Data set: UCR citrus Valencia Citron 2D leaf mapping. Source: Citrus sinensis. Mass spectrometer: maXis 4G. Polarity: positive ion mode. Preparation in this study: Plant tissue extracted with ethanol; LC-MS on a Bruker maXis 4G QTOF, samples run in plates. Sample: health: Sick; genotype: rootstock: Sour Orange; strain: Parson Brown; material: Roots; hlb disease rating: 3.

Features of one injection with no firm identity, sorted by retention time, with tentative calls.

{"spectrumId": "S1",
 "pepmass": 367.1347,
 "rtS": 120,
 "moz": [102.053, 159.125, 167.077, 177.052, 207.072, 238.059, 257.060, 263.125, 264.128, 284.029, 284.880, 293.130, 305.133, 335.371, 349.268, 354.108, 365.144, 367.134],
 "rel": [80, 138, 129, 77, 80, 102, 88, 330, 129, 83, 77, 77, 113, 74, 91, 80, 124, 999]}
Ion formula probably C16H24NaO8+. A better scan would help confirm this.

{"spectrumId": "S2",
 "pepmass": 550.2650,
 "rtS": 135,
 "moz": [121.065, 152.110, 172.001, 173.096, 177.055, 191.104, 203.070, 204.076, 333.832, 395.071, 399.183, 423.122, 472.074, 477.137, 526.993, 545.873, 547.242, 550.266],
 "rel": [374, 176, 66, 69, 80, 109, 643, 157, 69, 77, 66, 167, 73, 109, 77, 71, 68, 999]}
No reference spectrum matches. Formula: undetermined.

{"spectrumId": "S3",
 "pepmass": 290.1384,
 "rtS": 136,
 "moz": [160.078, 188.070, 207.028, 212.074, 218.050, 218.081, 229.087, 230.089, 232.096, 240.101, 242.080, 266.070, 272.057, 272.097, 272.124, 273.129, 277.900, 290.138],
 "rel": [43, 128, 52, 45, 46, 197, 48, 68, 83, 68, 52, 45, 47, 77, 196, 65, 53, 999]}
Ion formula probably C16H20NO4+.

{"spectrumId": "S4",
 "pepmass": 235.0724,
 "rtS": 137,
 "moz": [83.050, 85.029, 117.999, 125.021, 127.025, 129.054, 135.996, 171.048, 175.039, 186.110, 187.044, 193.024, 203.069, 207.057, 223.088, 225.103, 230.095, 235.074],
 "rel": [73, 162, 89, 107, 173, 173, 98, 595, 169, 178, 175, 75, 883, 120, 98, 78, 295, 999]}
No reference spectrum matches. Formula: undetermined. Fragments with one fitting formula: 85.029 C4H5O2+, 83.050 C5H7O+.

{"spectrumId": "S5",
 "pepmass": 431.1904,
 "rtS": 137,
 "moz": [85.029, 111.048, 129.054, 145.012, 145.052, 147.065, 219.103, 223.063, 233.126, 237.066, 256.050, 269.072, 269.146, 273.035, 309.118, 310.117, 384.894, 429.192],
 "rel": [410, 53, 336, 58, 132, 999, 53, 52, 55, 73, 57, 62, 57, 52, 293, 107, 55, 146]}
[M+H]+ of C20H30O10; a weak lead is 2-Phenylethyl D-rutinoside, CC1OC(OCC2OC(OCCc3ccccc3)C(O)C(O)C2O)C(O)C(O)C1O or something close to it. A better scan would help confirm this.
Chance of each structure for C20H30O10 [M+H]+: 2-Phenylethyl D-rutinoside, CC1OC(OCC2OC(OCCc3ccccc3)C(O)C(O)C2O)C(O)C(O)C1O: 17%; not listed: 83%

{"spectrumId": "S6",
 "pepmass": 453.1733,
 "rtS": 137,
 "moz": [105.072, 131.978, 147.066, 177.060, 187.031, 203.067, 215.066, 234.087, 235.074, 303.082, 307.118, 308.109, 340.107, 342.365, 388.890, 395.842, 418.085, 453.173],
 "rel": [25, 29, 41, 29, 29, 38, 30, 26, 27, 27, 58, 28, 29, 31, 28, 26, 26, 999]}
Composition C20H30NaO10+; not identified further. Another ion of the same compound would help confirm this.

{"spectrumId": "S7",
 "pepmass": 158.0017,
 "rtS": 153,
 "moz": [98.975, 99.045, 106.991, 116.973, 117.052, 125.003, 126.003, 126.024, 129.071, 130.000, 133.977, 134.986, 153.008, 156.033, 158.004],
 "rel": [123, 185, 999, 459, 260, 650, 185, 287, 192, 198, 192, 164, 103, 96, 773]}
Reads as inorganic or metal-containing ion. A better scan would help confirm this.

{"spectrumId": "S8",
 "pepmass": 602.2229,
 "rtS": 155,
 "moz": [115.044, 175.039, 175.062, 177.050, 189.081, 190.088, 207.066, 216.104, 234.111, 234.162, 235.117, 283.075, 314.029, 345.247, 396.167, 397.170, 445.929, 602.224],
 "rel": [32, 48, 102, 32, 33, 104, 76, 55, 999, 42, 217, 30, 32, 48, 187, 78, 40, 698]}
Ion formula probably C30H36NO12+.

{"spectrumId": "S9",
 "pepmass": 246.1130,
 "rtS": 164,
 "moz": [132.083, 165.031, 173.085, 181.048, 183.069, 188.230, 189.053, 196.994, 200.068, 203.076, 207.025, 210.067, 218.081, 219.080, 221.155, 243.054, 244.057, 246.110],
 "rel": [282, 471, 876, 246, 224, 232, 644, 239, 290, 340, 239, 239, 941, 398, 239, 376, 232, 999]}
Ion formula probably C14H16NO3+.

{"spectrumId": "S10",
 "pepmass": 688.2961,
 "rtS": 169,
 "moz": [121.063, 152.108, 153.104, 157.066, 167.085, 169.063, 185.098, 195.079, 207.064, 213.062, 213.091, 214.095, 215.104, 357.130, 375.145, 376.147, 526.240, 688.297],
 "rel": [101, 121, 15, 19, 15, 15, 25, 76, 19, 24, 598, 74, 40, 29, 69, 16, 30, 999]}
Ion formula probably C35H46NO13+.

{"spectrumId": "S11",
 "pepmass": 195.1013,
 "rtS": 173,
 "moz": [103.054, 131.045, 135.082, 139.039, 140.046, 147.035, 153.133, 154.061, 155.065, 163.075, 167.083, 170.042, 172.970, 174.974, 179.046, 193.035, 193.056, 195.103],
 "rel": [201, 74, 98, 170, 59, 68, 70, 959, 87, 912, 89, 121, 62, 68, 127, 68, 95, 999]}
Ion C11H15O3+, likely [M+H]+ of C11H14O3; structure open. A better scan would help confirm this.
Chance of each structure for C11H14O3 [M+H]+: Methoxyeugenol, C=CCc1cc(OC)c(O)c(OC)c1: 28%; 2,5-Dimethoxy-4-(2-propenyl)phenol, C=CCc1cc(OC)c(O)cc1OC: 9%; 2,3-dimethoxy-4-prop-2-enylphenol, C=CCc1ccc(O)c(OC)c1OC: 5%; C=CCc1cc(O)c(OC)c(OC)c1: 5%; 2,4-dimethoxy-5-prop-2-enylphenol, C=CCc1cc(O)c(OC)cc1OC: 3%; not listed: 50%

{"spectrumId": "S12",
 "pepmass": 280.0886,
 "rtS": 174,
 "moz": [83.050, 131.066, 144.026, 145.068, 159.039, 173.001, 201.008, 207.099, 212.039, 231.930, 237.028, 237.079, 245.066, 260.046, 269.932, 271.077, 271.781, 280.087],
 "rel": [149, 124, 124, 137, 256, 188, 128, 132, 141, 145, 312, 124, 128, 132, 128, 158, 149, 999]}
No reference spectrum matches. Formula: undetermined. Fragments with one fitting formula: 83.050 C5H7O+.

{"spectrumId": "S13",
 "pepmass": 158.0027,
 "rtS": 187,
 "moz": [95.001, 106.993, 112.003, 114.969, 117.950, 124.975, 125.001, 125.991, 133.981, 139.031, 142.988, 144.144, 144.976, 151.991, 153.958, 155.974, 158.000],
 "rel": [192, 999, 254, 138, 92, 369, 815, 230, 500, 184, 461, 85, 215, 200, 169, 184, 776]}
Reads as inorganic or metal-containing ion. A better scan would help confirm this.

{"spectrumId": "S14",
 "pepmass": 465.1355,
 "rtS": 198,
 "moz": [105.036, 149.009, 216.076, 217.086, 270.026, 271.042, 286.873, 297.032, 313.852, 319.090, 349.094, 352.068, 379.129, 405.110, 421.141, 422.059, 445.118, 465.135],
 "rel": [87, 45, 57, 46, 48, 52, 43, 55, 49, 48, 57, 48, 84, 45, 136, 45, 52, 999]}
Composition C20H26NaO11+; not identified further. A better scan would help confirm this.

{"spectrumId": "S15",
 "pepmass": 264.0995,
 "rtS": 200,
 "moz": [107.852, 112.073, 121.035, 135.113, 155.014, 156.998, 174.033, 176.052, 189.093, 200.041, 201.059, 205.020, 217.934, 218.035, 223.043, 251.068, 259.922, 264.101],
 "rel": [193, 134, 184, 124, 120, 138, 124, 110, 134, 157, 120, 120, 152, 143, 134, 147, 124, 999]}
Composition C15H15NNaO2+; not identified further. Another ion of the same compound would help confirm this.

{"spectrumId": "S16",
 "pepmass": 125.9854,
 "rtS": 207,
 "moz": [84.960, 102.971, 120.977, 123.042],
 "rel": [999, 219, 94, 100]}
Likely calcium adduct ion: CaC3H4NO2+.

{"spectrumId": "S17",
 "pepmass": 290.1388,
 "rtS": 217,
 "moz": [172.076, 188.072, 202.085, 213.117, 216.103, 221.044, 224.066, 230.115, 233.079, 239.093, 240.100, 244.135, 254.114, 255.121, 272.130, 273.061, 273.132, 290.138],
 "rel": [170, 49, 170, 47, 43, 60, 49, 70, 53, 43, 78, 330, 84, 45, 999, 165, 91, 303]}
Ion formula probably C16H20NO4+. A better scan would help confirm this.

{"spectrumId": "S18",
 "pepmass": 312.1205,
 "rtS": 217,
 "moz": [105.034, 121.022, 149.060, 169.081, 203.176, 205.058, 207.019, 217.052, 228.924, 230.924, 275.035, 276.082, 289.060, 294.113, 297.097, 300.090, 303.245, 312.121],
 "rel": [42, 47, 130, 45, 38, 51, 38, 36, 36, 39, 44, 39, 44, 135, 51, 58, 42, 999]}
Composition C16H19NNaO4+; not identified further. Another ion of the same compound would help confirm this.

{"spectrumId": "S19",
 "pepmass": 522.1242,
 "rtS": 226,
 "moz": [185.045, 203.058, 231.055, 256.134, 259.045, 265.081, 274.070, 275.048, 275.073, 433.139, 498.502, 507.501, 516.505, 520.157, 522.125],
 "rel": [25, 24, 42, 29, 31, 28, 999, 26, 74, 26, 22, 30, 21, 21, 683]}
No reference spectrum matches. Tentative formulas, best first: C18H29NNaO13S+ (score 0.19, explains 82%).

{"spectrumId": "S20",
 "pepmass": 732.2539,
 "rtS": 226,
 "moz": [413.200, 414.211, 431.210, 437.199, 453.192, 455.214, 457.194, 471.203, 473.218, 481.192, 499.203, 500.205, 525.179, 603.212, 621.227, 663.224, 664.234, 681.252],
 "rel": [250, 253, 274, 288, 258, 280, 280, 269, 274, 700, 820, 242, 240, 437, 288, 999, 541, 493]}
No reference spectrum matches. Tentative formulas, best first: C28H46NO21+ (score 0.09, explains 100%). Precursor loses C5H7NO3 to 603.212.

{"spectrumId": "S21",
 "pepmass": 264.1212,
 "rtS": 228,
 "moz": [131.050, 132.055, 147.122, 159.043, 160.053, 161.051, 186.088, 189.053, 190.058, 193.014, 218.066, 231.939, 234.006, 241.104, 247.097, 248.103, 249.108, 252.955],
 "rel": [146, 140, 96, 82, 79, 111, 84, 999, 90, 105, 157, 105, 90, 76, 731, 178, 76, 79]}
Ion formula probably C14H18NO4+.

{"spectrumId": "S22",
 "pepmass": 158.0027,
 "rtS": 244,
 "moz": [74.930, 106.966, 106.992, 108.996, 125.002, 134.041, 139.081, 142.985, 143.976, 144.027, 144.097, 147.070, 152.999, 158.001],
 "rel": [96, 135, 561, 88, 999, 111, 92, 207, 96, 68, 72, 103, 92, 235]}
Reads as inorganic or metal-containing ion. A better scan would help confirm this.

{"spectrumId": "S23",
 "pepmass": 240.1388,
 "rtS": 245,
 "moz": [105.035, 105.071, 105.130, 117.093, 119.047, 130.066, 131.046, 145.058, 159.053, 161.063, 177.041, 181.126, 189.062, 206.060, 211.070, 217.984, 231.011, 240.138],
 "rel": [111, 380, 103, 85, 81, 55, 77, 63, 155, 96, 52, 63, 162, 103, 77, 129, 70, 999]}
Ion formula probably C16H18NO+. A better scan would help confirm this.

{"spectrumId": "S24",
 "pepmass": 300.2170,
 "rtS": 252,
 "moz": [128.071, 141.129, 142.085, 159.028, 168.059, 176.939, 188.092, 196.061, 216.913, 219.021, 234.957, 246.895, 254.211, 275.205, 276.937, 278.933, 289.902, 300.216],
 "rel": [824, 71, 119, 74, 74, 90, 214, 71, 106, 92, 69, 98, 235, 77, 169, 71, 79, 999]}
Ion C16H30NO4+, likely [M+H]+ of C16H29NO4; structure open.
Chance of each structure for C16H29NO4 [M+H]+: 4-(2-ethylhexoxy)-4-oxo-2-pyrrolidin-1-ylbutanoic acid, CCCCC(CC)COC(=O)CC(C(=O)O)N1CCCC1: 9%; 4-octan-3-yloxy-4-oxo-3-pyrrolidin-1-ylbutanoic acid, CCCCCC(CC)OC(=O)C(CC(=O)O)N1CCCC1: 8%; not listed: 83%

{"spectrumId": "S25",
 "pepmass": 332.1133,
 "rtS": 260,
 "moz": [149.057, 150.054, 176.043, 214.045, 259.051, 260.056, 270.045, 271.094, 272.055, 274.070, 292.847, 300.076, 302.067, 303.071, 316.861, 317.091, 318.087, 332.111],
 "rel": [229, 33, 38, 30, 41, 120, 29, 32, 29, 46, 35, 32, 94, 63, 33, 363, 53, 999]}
Ion C17H18NO6+, likely [M+H]+ of C17H17NO6; structure open. Class: Quinolines and derivatives.
